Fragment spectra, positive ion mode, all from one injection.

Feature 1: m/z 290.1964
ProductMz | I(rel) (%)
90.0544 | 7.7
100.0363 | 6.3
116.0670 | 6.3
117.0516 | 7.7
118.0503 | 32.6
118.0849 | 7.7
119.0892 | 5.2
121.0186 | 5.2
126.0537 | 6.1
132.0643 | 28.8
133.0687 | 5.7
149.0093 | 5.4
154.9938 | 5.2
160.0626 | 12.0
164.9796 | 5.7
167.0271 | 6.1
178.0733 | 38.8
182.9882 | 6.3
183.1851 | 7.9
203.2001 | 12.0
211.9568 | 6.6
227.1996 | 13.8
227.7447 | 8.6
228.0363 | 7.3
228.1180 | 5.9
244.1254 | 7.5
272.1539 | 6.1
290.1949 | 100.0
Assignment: Ion formula probably C14H28NO5+. This scan alone may not settle the call. RT 161 s.

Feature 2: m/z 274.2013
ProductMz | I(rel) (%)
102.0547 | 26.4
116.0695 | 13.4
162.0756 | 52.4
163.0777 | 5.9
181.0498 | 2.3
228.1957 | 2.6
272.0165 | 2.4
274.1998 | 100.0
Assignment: Likely formula C14H27NO4 ([M+H]+, ion C14H28NO4+). Likely class: Carboxylic acids and derivatives. This scan alone may not settle the call. Confidence 0.79. RT 162 s.
Peaks:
- 274.1998: C14H28NO4+ (precursor)
- 228.1957: C13H26NO2+ (loss of CH2O2)
- 162.0756: C6H12NO4+
- 116.0695: C5H10NO2+
- 102.0547: C4H8NO2+

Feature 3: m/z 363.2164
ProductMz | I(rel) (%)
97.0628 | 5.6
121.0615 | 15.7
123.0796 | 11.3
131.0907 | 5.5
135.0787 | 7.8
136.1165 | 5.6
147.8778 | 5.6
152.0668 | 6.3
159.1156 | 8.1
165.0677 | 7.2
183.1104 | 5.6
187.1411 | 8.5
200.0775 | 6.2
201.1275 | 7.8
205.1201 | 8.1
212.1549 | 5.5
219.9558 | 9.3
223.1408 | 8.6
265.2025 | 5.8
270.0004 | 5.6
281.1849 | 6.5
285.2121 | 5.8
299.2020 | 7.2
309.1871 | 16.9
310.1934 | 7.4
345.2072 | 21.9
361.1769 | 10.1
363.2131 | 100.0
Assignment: Likely formula C21H30O5 ([M+H]+, ion C21H31O5+). RT 162 s.

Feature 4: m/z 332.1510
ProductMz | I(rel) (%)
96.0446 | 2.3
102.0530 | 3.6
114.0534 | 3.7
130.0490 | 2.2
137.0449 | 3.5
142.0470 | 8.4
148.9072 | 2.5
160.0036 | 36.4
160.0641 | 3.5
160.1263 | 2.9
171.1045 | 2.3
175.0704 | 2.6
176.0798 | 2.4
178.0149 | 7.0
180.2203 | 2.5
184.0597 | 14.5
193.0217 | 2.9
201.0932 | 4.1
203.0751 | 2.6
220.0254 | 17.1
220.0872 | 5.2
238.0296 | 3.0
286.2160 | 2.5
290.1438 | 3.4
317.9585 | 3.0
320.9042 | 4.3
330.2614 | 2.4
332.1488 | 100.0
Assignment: Fragments with one fitting formula: 130.0490 C5H8NO3+, 96.0446 C5H6NO+. RT 162 s.

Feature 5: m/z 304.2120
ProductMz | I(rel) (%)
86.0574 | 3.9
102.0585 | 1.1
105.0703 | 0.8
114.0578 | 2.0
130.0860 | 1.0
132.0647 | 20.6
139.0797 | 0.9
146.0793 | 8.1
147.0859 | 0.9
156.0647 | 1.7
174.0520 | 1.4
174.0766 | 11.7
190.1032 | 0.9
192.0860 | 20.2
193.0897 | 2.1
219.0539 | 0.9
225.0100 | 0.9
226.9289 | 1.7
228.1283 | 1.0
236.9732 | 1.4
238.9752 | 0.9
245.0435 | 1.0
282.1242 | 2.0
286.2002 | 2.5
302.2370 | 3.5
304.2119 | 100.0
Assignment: Neutral losses: H2O to 286.2002. Ranked ion formulas (unconfirmed): C15H30NO5+ (score 0.91, explains 49%). The first would be C15H29NO5 as [M+H]+. If C15H30NO5+: peaks explained: 286.2002 C15H28NO4+, 192.0860 C7H14NO5+, 174.0766 C7H12NO4+, 156.0647 C7H10NO3+, 132.0647 C5H10NO3+, 130.0860 C6H12NO2+, 105.0703 C8H9+. RT 163 s.

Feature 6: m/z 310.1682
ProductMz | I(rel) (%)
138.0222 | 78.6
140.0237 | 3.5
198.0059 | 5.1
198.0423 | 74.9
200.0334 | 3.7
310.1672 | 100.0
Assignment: Ranked ion formulas (unconfirmed): C13H28NO5S+ (score 0.22, explains 56%). RT 163 s.

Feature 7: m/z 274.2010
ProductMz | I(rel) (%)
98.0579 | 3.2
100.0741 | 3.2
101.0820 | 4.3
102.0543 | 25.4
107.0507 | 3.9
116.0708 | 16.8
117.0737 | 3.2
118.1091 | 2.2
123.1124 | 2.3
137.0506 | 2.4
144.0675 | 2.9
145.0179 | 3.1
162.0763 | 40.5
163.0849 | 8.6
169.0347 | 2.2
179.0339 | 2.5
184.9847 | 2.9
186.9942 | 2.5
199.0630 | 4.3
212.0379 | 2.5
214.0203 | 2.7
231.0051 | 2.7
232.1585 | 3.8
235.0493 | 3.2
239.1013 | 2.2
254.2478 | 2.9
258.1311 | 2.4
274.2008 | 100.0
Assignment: Likely formula C14H27NO4 ([M+H]+, ion C14H28NO4+). Likely class: Carboxylic acids and derivatives. Confidence 0.83. RT 164 s.
Peaks:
- 274.2008: C14H28NO4+ (precursor)
- 162.0763: C6H12NO4+
- 116.0708: C5H10NO2+
- 102.0543: C4H8NO2+
- 100.0741: C5H10NO+

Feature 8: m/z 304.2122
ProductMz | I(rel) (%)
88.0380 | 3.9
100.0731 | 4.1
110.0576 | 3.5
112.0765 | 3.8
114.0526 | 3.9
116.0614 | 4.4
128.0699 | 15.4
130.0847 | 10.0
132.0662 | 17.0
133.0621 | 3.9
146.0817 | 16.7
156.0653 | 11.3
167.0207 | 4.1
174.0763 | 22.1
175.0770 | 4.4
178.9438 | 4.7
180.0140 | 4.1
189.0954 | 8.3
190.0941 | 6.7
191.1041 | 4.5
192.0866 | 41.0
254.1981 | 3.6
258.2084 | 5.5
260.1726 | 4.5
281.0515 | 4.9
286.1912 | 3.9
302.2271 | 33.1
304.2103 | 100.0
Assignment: Ion formula probably C15H30NO5+. Confidence 0.55. RT 164 s.
Peaks:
- 304.2103: C15H30NO5+ (precursor)
- 192.0866: C7H14NO5+
- 174.0763: C7H12NO4+
- 156.0653: C7H10NO3+
- 146.0817: C6H12NO3+
- 132.0662: C5H10NO3+
- 130.0847: C6H12NO2+
- 128.0699: C6H10NO2+
- 116.0614: C9H8+•
- 112.0765: C6H10NO+
- 88.0380: C3H6NO2+
Structure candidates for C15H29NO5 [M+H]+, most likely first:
- 2-[carboxymethyl(3-octoxypropyl)amino]acetic acid, CCCCCCCCOCCCN(CC(=O)O)CC(=O)O 21%
- not listed 79%

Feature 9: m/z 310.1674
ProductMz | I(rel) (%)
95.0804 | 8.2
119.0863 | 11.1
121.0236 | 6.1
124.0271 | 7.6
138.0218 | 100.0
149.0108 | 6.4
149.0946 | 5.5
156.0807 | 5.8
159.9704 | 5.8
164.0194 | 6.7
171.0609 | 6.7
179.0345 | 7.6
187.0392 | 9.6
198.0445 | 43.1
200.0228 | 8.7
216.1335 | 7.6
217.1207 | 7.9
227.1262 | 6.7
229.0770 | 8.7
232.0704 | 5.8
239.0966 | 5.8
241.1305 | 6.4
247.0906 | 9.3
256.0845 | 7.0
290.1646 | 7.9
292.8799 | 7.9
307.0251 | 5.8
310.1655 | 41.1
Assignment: Fragments with one fitting formula: 119.0863 C9H11+. RT 165 s.

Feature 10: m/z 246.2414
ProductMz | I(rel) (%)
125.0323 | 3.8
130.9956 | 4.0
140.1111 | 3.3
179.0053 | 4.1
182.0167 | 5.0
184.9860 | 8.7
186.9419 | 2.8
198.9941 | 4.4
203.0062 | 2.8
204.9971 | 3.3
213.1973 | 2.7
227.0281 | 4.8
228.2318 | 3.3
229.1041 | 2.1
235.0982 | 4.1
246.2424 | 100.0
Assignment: Ion formula probably C14H32NO2+. This scan alone may not settle the call. RT 166 s.

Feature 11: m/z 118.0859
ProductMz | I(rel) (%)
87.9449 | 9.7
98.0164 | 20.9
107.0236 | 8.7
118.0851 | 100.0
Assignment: Composition C5H12NO2+; not identified further. RT 167 s.

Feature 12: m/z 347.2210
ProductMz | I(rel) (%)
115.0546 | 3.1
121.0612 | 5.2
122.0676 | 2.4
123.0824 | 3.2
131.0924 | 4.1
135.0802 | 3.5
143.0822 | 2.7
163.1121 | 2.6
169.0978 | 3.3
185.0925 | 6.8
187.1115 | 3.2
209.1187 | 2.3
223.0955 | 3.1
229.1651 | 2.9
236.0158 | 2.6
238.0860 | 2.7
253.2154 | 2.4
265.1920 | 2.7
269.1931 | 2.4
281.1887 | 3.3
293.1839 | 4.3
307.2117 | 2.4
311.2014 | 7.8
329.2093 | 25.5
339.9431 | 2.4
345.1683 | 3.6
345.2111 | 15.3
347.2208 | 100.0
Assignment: Likely formula C21H30O4 ([M+H]+, ion C21H31O4+). RT 168 s.

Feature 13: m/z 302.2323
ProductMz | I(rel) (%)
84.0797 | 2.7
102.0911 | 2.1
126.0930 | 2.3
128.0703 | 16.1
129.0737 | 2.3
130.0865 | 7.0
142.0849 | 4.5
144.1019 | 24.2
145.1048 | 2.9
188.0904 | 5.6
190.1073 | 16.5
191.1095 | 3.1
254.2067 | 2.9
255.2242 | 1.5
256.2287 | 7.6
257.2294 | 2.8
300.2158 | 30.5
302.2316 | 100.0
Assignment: Composition C16H32NO4+; not identified further. Likely class: Carboxylic acids and derivatives. Confidence 0.97. RT 169 s.
Peaks:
- 302.2316: C16H32NO4+ (precursor)
- 190.1073: C8H16NO4+
- 188.0904: C8H14NO4+
- 144.1019: C7H14NO2+
- 142.0849: C7H12NO2+
- 130.0865: C6H12NO2+
- 128.0703: C6H10NO2+
- 102.0911: C5H12NO+
- 84.0797: C5H10N+

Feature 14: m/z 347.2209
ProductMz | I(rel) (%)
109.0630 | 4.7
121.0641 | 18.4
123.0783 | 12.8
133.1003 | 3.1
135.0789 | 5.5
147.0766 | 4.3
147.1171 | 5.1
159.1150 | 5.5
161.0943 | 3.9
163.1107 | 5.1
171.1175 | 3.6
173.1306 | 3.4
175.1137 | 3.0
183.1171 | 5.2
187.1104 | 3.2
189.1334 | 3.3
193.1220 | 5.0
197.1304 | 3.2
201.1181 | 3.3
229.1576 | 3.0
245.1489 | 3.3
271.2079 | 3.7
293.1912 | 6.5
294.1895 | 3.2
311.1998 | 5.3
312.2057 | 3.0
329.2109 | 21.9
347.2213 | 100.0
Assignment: Likely formula C21H30O4 ([M+H]+, ion C21H31O4+). Likely class: Steroids and steroid derivatives. Confidence 0.94. RT 169 s.
Peaks:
- 347.2213: C21H31O4+ (precursor)
- 329.2109: C21H29O3+ (loss of H2O)
- 312.2057: C21H28O2+•
- 311.1998: C21H27O2+ (loss of 2 H2O)
- 229.1576: C16H21O+
- 197.1304: C15H17+
- 193.1220: C12H17O2+
- 187.1104: C13H15O+
- 183.1171: C14H15+
- 173.1306: C13H17+
- 171.1175: C13H15+
- 163.1107: C11H15O+
- 161.0943: C11H13O+
- 147.1171: C11H15+
- 135.0789: C9H11O+
- 133.1003: C10H13+
- 121.0641: C8H9O+
Structure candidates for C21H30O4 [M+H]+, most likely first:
- CC12CCC(=O)CC1=CCC1C2C(O)CC2(C)C(C(=O)CO)CCC12 30%
- CC12CC(O)C3C(CCC4=CC(=O)CCC43C)C1CC(O)C2=CCO 12%
- CC12CCC(=O)C=C1CCC1(C)C3CCC(C(=O)CO)C3CC(O)C21 6%
- CC12CCC3(O)C(CCC4=CC(=O)CCC43C)C1CCC2C(=O)CO 5%
- CC12CCC(=O)C=C1CCC1C2CC(O)C2(C)C(C(=O)CO)CCC12 5%
- not listed 42%

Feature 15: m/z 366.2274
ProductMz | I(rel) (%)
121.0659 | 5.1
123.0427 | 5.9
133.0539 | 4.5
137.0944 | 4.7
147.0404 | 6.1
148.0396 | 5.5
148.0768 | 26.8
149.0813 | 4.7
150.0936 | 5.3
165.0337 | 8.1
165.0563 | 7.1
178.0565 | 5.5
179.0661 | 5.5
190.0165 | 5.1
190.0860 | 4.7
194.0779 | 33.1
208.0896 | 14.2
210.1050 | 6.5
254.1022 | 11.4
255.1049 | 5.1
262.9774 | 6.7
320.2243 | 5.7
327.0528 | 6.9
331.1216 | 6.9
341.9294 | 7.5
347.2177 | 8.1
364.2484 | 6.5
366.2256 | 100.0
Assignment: Ion formula probably C20H32NO5+. RT 170 s.

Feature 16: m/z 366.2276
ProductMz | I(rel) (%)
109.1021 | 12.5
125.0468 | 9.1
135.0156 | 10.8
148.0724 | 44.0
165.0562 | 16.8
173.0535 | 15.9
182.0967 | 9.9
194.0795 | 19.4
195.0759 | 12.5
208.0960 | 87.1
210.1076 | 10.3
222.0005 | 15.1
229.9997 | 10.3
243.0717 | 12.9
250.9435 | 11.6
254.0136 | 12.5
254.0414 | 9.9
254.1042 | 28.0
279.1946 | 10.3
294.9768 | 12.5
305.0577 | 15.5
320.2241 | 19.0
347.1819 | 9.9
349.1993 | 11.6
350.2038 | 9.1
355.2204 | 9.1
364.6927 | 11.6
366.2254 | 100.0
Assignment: Composition C20H32NO5+; not identified further. RT 171 s.

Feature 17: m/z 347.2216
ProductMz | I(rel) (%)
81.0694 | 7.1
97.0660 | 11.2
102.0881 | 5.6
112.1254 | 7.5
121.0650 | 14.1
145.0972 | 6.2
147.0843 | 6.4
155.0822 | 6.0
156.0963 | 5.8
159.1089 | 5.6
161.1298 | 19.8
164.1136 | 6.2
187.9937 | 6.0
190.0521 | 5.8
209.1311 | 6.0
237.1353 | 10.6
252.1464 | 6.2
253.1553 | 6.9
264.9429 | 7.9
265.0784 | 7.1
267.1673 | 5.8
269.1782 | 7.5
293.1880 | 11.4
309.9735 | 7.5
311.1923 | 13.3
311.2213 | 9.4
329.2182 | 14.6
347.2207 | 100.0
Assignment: Composition C21H31O4+; not identified further. RT 173 s.

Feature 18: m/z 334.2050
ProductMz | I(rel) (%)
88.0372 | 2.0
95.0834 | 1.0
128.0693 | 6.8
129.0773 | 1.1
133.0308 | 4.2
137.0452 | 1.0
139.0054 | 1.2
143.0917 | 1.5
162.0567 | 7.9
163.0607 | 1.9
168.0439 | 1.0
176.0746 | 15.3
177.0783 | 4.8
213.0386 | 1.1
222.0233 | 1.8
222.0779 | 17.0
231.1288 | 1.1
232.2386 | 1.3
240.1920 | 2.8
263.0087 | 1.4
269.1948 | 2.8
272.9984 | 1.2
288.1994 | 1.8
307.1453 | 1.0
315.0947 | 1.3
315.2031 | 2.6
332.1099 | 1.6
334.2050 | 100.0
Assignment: Likely formula C16H31NO4S ([M+H]+, ion C16H32NO4S+). Likely class: Carboxylic acids and derivatives. This scan alone may not settle the call. Confidence 0.92. RT 174 s.
Peaks:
- 334.2050: C16H32NO4S+ (precursor)
- 288.1994: C15H30NO2S+ (loss of CH2O2)
- 222.0779: C8H16NO4S+
- 176.0746: C7H14NO2S+
- 162.0567: C6H12NO2S+
- 139.0054: C3H7O4S+
- 133.0308: C5H9O2S+
- 128.0693: C6H10NO2+

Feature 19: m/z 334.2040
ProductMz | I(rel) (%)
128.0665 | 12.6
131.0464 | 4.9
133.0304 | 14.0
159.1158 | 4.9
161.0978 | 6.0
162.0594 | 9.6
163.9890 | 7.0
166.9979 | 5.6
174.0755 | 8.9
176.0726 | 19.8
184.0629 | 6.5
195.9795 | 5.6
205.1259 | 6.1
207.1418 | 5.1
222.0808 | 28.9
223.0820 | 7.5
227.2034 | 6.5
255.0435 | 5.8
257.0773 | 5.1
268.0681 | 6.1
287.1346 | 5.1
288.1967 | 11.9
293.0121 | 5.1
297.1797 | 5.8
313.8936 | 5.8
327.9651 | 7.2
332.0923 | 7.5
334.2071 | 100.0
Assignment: Neutral losses: CH2O2 to 288.1967. Fragments with one fitting formula: 159.1158 C12H15+. RT 176 s.

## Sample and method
Organism or sample type: Mus musculus
Mass spectrometer: maXis
Health: autism spectrum disorder model
Dataset: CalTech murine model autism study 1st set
